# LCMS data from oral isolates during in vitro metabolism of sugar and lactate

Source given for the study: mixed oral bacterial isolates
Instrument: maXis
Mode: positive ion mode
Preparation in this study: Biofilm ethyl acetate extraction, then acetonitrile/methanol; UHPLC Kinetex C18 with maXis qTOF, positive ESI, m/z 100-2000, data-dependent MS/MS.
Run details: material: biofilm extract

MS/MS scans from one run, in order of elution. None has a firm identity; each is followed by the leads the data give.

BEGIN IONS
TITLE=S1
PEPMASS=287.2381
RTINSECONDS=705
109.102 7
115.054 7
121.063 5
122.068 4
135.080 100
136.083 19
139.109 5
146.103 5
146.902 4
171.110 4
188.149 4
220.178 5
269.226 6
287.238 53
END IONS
Ion C20H31O+, likely [M+H]+ of C20H30O; structure open.

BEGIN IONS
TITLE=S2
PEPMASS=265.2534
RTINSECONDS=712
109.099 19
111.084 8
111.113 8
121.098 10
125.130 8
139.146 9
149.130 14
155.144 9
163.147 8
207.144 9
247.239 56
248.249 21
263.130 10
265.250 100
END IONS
Composition C18H33O+; not identified further.

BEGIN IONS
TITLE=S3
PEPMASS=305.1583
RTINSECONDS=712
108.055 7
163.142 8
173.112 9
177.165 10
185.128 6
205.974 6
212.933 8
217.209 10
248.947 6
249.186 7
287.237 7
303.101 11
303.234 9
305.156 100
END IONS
Best ion formula, uncertain: C12H26NaO7+. The call may need more than this one scan.

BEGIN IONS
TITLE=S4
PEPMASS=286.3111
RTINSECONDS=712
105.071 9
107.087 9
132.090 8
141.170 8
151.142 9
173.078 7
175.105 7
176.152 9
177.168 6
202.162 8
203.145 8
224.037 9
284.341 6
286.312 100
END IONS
Best ion formula, uncertain: C18H40NO+. A better scan would help confirm this.

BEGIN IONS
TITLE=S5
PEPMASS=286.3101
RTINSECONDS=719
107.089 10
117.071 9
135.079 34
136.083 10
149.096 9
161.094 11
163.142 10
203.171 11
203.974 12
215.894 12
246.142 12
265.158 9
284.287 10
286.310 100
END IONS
Best ion formula, uncertain: C18H40NO+. A better scan would help confirm this.

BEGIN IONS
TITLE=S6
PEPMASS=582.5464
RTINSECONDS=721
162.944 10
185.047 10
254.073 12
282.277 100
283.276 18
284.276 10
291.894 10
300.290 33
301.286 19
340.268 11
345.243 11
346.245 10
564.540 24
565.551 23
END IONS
Likely the lipid Cer 36:1;O3 (C36H71NO4, [M+H]+).

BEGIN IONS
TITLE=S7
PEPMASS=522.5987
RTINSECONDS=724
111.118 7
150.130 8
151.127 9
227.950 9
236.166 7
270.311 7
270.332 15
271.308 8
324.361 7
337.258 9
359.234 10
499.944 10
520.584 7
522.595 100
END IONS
Best ion formula, uncertain: C36H76N+. A better scan would help confirm this.

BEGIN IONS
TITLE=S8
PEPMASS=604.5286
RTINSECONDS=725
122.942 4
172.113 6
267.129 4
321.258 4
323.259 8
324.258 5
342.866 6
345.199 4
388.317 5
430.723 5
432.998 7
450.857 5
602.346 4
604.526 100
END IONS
Composition C36H71NNaO4+; not identified further. This ion alone may not settle the call.

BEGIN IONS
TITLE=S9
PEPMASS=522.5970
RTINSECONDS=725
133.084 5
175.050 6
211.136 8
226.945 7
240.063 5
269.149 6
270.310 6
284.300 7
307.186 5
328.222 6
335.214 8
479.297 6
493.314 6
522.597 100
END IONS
Best ion formula, uncertain: C36H76N+. A better scan would help confirm this.

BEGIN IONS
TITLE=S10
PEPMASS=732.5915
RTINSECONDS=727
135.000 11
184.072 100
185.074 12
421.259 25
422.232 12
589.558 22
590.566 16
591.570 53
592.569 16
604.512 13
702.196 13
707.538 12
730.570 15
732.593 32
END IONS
Best ion formula, uncertain: C41H83NO7P+. Class: Glycerophospholipids.

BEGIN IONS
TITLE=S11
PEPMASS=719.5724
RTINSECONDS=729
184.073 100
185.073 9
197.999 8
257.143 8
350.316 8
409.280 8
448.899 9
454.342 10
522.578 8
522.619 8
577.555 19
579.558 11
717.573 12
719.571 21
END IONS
A weak lead: SM 34:1;O3, C39H79N2O7P, [M+H]+.

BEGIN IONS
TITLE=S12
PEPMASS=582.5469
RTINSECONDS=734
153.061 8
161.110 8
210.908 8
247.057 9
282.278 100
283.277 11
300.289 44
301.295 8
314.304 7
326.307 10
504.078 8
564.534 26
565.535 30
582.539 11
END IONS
Likely the lipid Cer 36:1;O3 (C36H71NO4, [M+H]+).

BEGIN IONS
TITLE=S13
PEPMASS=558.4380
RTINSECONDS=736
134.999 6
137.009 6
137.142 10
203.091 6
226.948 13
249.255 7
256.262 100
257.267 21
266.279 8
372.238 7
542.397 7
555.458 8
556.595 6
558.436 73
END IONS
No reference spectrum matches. Formula candidates: C31H60NO7+ 0.25.

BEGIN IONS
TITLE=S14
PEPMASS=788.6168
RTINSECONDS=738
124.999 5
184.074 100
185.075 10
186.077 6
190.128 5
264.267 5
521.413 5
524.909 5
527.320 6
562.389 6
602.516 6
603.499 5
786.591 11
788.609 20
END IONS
Ion C44H87NO8P+, likely [M+H]+ of C44H86NO8P; structure open. Class: Glycerophospholipids.

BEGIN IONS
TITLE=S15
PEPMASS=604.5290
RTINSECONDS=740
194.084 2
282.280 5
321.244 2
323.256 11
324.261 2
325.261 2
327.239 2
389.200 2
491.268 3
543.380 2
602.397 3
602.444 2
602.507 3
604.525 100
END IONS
Composition C36H71NNaO4+; not identified further. This ion alone may not settle the call.
